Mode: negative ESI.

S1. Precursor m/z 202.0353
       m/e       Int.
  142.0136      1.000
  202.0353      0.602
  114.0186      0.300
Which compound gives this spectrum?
Tentative composition C7H8NO6-. (p = 0.73). Eluted at 7.8 min. CE 30.
Annotated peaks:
m/z 202.0353 precursor
m/z 142.0136 C5H4NO4-
m/z 114.0186 C4H4NO3-

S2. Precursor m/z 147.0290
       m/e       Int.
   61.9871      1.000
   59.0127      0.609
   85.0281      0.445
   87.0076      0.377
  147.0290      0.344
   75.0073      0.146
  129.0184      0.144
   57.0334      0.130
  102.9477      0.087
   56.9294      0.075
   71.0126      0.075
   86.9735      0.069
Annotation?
Composition C5H7O5-; not identified further. (p = 0.92). Eluted at 7.8 min. CE 30.
Annotated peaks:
m/z 147.0290 precursor
m/z 129.0184 C5H5O4-
m/z 87.0076 C3H3O3-
m/z 85.0281 C4H5O2-
m/z 75.0073 C2H3O3-
m/z 71.0126 C3H3O2-
m/z 59.0127 C2H3O2-
m/z 57.0334 C3H5O-

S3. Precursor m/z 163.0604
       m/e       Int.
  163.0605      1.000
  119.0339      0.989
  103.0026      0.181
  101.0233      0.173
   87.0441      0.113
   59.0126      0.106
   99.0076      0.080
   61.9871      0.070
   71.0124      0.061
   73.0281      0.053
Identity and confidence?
Tentative composition C6H11O5-. (p = 0.83). Eluted at 7.7 min. CE 30.
Annotated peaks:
m/z 163.0605 precursor
m/z 119.0339 C4H7O4-
m/z 103.0026 C3H3O4-
m/z 101.0233 C4H5O3-
m/z 99.0076 C4H3O3-
m/z 87.0441 C4H7O2-
m/z 73.0281 C3H5O2-
m/z 71.0124 C3H3O2-
m/z 59.0126 C2H3O2-

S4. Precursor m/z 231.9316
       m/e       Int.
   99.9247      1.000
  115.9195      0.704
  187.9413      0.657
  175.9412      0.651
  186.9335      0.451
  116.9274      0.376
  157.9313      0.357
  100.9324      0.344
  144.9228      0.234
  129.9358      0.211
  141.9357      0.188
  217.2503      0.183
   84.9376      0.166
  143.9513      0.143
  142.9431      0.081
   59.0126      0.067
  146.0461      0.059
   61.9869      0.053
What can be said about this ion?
Likely inorganic or metal-containing ion. (p = 0.80). Eluted at 7.9 min. CE 30.

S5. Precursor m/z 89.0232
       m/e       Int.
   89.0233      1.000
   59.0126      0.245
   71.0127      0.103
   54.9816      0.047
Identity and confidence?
Tentative composition C3H5O3-. (p = 0.65). Eluted at 7.7 min. CE 30.
Annotated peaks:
m/z 89.0233 precursor
m/z 71.0127 C3H3O2-
m/z 59.0126 C2H3O2-

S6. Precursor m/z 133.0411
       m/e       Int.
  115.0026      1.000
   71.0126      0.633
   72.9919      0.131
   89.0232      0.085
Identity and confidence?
No annotation. The spectrum may be mixed. Eluted at 7.9 min. CE 30.

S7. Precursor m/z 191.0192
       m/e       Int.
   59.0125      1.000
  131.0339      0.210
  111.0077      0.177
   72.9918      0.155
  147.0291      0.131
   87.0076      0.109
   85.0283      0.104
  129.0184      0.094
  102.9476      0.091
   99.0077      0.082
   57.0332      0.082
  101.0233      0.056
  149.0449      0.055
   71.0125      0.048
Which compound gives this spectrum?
Tentative composition C6H7O7-. (p = 0.69) The spectrum may be mixed. Eluted at 7.9 min. CE 30.
Annotated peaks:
m/z 147.0291 C5H7O5-
m/z 129.0184 C5H5O4-
m/z 111.0077 C5H3O3-
m/z 101.0233 C4H5O3-
m/z 99.0077 C4H3O3-
m/z 87.0076 C3H3O3-
m/z 85.0283 C4H5O2-
m/z 72.9918 C2HO3-
m/z 71.0125 C3H3O2-
m/z 59.0125 C2H3O2-
m/z 57.0332 C3H5O-
Chance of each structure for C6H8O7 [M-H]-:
O=CC(O)C(O)C(=O)C(O)C(=O)O (in silico), p=13%
Glucaro-1,4-lactone, O=C1OC(C(O)C(=O)O)C(O)C1O, p=3%
galactaro-1,5-lactone, O=C1OC(C(=O)O)C(O)C(O)C1O, p=3%
something else, p=81%

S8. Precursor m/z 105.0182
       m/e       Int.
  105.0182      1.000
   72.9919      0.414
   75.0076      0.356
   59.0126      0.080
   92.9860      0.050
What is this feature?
Tentative composition C3H5O4-. (p = 0.85). Eluted at 7.9 min. CE 30.
Annotated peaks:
m/z 105.0182 precursor
m/z 75.0076 C2H3O3-
m/z 72.9919 C2HO3-
m/z 59.0126 C2H3O2-

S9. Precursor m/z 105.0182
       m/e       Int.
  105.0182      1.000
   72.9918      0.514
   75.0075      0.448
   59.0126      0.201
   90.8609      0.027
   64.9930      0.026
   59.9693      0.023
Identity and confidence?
Tentative composition C3H5O4-. (p = 0.85). Eluted at 7.7 min. CE 30.
Annotated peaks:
m/z 105.0182 precursor
m/z 75.0075 C2H3O3-
m/z 72.9918 C2HO3-
m/z 59.0126 C2H3O2-

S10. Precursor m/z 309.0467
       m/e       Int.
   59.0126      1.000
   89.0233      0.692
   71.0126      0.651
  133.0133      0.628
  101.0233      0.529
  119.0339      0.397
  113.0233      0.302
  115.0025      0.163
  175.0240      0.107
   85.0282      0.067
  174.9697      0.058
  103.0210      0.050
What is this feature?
Ion C10H13O11-, likely [M-H]- of C10H14O11; structure open. (p = 0.80). Eluted at 7.7 min. CE 30.
Annotated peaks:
m/z 175.0240 C6H7O6-
m/z 133.0133 C4H5O5-
m/z 119.0339 C4H7O4-
m/z 115.0025 C4H3O4-
m/z 113.0233 C5H5O3-
m/z 101.0233 C4H5O3-
m/z 89.0233 C3H5O3-
m/z 85.0282 C4H5O2-
m/z 71.0126 C3H3O2-
m/z 59.0126 C2H3O2-
Chance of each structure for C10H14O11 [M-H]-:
O=C(CC(O)C(=O)O)OC1OC(C(=O)O)C(O)C(O)C1O (in silico), p=7%
O=C(O)CC(O)C(=O)OC1OC(C(=O)O)C(O)C(O)C1O (in silico), p=3%
something else, p=90%

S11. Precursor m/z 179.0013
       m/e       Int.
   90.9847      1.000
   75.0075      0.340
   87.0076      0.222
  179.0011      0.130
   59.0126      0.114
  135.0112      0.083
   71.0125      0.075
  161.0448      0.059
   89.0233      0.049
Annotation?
Formula candidates: C5H7O5S-, score 0.82. The first would be C5H8O5S as [M-H]-. Assuming C5H7O5S-: peaks explained: 135.0112 C4H7O3S-, 90.9847 C2H3O2S-, 89.0233 C3H5O3-, 87.0076 C3H3O3-, 75.0075 C2H3O3-, 71.0125 C3H3O2-, 59.0126 C2H3O2-. The spectrum may be mixed. Eluted at 7.9 min. CE 30.

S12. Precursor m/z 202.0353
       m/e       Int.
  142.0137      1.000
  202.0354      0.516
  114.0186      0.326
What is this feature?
Tentative composition C7H8NO6-. (p = 0.73). Eluted at 7.7 min. CE 30.
Annotated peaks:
m/z 202.0354 precursor
m/z 142.0137 C5H4NO4-
m/z 114.0186 C4H4NO3-

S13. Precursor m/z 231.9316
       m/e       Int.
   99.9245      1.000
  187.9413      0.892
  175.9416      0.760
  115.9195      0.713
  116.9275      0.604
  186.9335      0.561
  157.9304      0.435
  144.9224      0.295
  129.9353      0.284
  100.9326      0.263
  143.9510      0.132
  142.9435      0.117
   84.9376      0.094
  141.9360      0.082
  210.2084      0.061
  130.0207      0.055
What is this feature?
Likely inorganic or metal-containing ion. (p = 0.80). Eluted at 7.8 min. CE 30.

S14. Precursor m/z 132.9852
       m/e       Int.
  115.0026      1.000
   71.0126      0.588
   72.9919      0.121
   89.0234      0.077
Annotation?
Unassigned. The spectrum may be mixed. Eluted at 7.7 min. CE 30.

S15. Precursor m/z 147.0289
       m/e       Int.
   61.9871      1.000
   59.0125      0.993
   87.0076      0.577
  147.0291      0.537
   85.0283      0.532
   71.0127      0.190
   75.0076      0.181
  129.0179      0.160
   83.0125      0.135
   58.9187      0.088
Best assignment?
Composition C5H7O5-; not identified further. (p = 0.92). Eluted at 7.8 min. CE 30.
Annotated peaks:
m/z 147.0291 precursor
m/z 129.0179 C5H5O4-
m/z 87.0076 C3H3O3-
m/z 85.0283 C4H5O2-
m/z 83.0125 C4H3O2-
m/z 75.0076 C2H3O3-
m/z 71.0127 C3H3O2-
m/z 59.0125 C2H3O2-

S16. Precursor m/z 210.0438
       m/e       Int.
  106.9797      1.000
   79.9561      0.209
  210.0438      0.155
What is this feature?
Ion C6H12NO5S-, likely [M-H]- of C6H13NO5S; structure open. Likely class: Organic sulfonic acids and derivatives. (p = 0.75). Eluted at 7.7 min. CE 30.
Annotated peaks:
m/z 210.0438 precursor
m/z 106.9797 C2H3O3S-
Chance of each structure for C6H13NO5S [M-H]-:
O=S(=O)(O)CC[N+]1([O-])CCOCC1 (in silico), p=12%
CCON(CCS(=O)(=O)O)C(C)=O (in silico), p=3%
something else, p=85%

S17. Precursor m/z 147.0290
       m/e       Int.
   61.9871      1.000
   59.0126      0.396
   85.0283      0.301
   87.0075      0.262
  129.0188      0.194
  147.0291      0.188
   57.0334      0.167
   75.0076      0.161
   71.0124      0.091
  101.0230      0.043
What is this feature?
Composition C5H7O5-; not identified further. (p = 0.92). Eluted at 7.7 min. CE 30.
Annotated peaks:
m/z 147.0291 precursor
m/z 129.0188 C5H5O4-
m/z 101.0230 C4H5O3-
m/z 87.0075 C3H3O3-
m/z 85.0283 C4H5O2-
m/z 75.0076 C2H3O3-
m/z 71.0124 C3H3O2-
m/z 59.0126 C2H3O2-
m/z 57.0334 C3H5O-

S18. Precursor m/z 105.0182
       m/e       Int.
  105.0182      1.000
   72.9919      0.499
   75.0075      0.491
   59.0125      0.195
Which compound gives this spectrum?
Tentative composition C3H5O4-. (p = 0.85). Eluted at 7.8 min. CE 30.
Annotated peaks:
m/z 105.0182 precursor
m/z 75.0075 C2H3O3-
m/z 72.9919 C2HO3-
m/z 59.0125 C2H3O2-

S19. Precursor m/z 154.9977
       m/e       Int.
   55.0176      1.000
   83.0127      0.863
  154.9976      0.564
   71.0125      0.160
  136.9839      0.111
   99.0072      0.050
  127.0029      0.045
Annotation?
Tentative composition C6H3O5-. A better scan would help confirm this. (p = 0.83). Eluted at 7.7 min. CE 30.
Annotated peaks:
m/z 154.9976 precursor
m/z 127.0029 C5H3O4-
m/z 99.0072 C4H3O3-
m/z 83.0127 C4H3O2-
m/z 71.0125 C3H3O2-
m/z 55.0176 C3H3O-

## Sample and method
Species: Arabidopsis thaliana
Acquired on: Thermo Q Exactive HF hybrid Orbitrap
Run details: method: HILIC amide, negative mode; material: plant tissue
Data set: Arabidopsis Nit1 knockout metabolomics
Repository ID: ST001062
